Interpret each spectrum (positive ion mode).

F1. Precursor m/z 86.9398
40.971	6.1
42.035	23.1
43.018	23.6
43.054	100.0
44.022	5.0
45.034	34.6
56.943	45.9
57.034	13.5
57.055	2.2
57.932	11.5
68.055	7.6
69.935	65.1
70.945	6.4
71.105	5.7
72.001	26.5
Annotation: Not annotated.

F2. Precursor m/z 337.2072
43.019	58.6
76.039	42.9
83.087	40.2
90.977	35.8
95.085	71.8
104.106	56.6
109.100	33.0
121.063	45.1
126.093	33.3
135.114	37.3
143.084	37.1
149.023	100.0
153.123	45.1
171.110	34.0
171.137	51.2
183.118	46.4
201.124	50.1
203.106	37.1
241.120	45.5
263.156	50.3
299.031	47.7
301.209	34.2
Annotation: Low-mass fragments fit 95.085 C7H11+, 76.039 C2H6NO2+.

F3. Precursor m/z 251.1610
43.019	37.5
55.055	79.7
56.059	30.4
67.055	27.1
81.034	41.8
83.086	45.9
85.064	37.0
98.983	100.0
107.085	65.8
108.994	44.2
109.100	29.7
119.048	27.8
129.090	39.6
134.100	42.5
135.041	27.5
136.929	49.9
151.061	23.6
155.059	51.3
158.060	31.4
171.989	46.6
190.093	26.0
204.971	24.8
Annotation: Ion formula probably C13H24NaO3+. Some main peaks are unassigned, so the spectrum may be mixed.

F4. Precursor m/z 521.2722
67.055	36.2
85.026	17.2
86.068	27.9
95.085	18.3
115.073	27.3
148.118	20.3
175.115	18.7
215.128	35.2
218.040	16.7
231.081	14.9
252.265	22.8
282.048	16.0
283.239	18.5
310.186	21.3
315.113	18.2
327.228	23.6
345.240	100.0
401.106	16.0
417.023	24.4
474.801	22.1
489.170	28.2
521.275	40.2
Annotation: Mass differences fit C6H8O6 to 345.240. Low-mass fragments fit 95.085 C7H11+, 67.055 C5H7+.

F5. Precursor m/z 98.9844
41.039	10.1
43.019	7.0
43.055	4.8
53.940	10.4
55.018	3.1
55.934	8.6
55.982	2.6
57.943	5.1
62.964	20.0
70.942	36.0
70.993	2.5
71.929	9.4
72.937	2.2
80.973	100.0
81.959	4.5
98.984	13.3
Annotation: Reads as inorganic or metal-containing ion. (p = 0.80).

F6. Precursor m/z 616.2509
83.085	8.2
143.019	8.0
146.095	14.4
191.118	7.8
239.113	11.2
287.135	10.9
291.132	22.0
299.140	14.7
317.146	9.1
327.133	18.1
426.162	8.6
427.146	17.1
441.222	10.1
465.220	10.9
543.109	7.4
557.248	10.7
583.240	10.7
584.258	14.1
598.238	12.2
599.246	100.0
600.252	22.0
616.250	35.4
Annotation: Low-mass fragments fit 83.085 C6H11+.

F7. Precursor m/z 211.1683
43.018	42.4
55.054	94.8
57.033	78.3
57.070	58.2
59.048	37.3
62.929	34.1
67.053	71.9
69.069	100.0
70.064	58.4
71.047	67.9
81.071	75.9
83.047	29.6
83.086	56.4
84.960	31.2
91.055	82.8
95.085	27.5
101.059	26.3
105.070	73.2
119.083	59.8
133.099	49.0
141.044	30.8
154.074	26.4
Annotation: Low-mass fragments fit 95.085 C7H11+, 83.086 C6H11+, 69.069 C5H9+, 59.048 C3H7O+, 57.070 C4H9+, 57.033 C3H5O+, 55.054 C4H7+, 43.018 C2H3O+.

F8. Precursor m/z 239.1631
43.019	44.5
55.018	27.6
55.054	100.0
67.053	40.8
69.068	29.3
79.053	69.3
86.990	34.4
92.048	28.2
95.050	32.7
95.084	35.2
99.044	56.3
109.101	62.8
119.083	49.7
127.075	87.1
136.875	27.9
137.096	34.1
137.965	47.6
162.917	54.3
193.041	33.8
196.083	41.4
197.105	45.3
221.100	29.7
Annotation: The ion is C14H23O3+.

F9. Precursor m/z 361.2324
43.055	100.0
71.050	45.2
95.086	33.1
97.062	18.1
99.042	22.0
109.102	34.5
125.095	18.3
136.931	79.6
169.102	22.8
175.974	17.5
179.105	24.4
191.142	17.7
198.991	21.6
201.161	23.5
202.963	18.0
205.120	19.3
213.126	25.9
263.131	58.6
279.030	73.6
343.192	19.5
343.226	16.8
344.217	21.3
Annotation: Low-mass fragments fit 169.102 C13H13+, 109.102 C8H13+, 43.055 C3H7+.

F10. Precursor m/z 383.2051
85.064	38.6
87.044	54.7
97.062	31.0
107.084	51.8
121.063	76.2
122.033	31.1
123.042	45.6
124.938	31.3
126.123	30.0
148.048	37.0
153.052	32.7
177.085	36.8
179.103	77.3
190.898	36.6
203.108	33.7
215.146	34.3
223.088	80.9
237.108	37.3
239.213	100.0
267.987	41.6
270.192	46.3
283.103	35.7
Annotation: Low-mass fragments fit 87.044 C4H7O2+.

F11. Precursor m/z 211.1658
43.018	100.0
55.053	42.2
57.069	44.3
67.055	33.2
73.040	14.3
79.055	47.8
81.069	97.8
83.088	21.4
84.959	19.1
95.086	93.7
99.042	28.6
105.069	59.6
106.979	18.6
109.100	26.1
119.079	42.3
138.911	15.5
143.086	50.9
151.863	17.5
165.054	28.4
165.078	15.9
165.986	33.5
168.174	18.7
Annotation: Low-mass fragments fit 57.069 C4H9+.

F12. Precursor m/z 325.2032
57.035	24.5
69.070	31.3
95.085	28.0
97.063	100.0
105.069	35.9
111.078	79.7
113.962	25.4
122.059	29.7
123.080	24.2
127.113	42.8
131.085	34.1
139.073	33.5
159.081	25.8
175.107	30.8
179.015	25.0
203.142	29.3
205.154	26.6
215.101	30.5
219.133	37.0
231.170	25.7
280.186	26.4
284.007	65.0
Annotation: Low-mass fragments fit 131.085 C10H11+, 105.069 C8H9+, 95.085 C7H11+, 69.070 C5H9+.

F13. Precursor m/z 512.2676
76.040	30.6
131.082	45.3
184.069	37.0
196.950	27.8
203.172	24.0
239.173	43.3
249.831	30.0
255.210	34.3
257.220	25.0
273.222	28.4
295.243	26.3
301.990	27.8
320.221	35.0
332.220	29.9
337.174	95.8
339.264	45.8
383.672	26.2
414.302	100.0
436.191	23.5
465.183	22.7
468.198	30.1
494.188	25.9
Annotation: Low-mass fragments fit 76.040 C2H6NO2+.

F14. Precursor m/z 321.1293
45.033	38.8 C2H5O+
81.069	22.0 C6H9+
83.051	26.1
83.085	23.4 C6H11+
93.069	36.2 C7H9+
107.086	27.6 C8H11+
108.088	18.8
109.100	58.9 C8H13+
113.095	24.1 C7H13O+
127.036	16.6 C4H8NaO3+
133.100	23.4
135.080	59.0 C9H11O+
135.119	20.6
151.072	22.6 C7H12NaO2+
151.109	24.6 C8H16NaO+
171.137	17.1 C10H19O2+
189.124	44.9
221.152	23.9
229.061	25.0
231.117	24.1
239.175	27.0
303.119	100.0 C15H20NaO5+ (H2O lost)
Annotation: Ion formula probably C15H22NaO6+. (p = 0.80).

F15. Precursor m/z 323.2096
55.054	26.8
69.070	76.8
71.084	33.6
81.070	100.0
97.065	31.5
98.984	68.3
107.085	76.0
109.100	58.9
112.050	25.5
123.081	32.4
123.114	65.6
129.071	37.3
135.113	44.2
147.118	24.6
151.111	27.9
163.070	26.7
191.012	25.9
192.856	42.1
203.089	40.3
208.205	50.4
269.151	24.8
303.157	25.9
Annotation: Low-mass fragments fit 123.081 C8H11O+, 112.050 C4H6N3O+, 107.085 C8H11+, 97.065 C6H9O+, 81.070 C6H9+, 69.070 C5H9+, 55.054 C4H7+.

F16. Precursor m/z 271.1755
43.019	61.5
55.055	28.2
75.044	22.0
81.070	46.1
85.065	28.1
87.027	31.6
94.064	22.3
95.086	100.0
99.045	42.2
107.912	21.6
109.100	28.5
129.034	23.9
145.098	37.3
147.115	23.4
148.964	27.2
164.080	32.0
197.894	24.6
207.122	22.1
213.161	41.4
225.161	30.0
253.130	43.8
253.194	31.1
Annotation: Low-mass fragments fit 109.100 C8H13+, 94.064 C6H8N+, 55.055 C4H7+, 43.019 C2H3O+.

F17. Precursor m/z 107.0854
41.038	5.6 C3H5+ (C5H6 lost)
41.988	18.0
51.022	5.4
53.038	14.0 C4H5+ (C4H6 lost)
56.942	10.2
61.946	11.5
62.982	21.4
65.039	36.7 C5H5+ (C3H6 lost)
71.928	11.2
74.944	9.3
76.969	3.2
77.038	20.2 C6H5+ (C2H6 lost)
79.054	35.0 C6H7+ (C2H4 lost)
91.053	100.0 C7H7+ (CH4 lost)
92.064	30.6
107.083	20.2
Annotation: Ion formula probably C8H11+. This spectrum alone may not be enough to confirm it. (p = 0.80).

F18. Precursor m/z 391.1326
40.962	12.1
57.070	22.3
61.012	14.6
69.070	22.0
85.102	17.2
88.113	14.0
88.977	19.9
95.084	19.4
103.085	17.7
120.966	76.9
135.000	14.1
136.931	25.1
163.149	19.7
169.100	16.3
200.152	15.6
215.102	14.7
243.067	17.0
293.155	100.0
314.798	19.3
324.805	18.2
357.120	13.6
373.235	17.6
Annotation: Mass differences fit H3PO4 to 293.155, C6H8O6 to 215.102. Low-mass fragments fit 88.113 C5H14N+, 85.102 C6H13+, 69.070 C5H9+, 57.070 C4H9+.

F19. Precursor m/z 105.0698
51.024	36.9
55.934	2.3
60.986	3.2
76.933	2.4
77.038	100.0 C6H5+ (C2H4 lost)
79.055	16.8 C6H7+ (C2H2 lost)
103.053	6.3
105.070	3.3 precursor
Annotation: Ion formula probably C8H9+. May be an in-source fragment. (p = 0.90).

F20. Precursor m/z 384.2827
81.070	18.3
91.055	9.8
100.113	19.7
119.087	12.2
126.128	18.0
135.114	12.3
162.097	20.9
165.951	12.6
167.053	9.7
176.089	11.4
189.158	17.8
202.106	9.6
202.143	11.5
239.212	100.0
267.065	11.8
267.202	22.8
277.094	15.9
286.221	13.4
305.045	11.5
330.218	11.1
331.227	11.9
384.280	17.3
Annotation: Low-mass fragments fit 126.128 C8H16N+, 81.070 C6H9+.

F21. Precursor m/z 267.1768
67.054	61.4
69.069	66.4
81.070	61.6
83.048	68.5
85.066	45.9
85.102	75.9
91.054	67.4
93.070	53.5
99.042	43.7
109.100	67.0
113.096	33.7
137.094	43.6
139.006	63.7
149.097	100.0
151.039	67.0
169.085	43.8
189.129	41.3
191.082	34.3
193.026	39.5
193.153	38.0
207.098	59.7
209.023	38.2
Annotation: Mass differences fit C6H6 to 189.129. Low-mass fragments fit 149.097 C10H13O+, 113.096 C7H13O+, 93.070 C7H9+, 91.054 C7H7+, 85.102 C6H13+, 81.070 C6H9+, 69.069 C5H9+, 67.054 C5H7+. Commonly read as 91.054 (benzyl or tropylium), though other structures fit.

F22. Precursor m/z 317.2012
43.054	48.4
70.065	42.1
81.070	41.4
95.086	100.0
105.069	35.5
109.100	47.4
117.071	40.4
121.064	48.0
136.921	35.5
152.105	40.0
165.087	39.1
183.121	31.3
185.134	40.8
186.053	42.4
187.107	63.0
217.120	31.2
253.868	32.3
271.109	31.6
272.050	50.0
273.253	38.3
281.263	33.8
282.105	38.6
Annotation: Low-mass fragments fit 95.086 C7H11+, 81.070 C6H9+, 70.065 C4H8N+, 43.054 C3H7+. Commonly read as 70.065 (proline immonium), though other structures fit.

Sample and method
Source: Homo sapiens
Mass spectrometer: 6545 Q-TOF LC/MS
Data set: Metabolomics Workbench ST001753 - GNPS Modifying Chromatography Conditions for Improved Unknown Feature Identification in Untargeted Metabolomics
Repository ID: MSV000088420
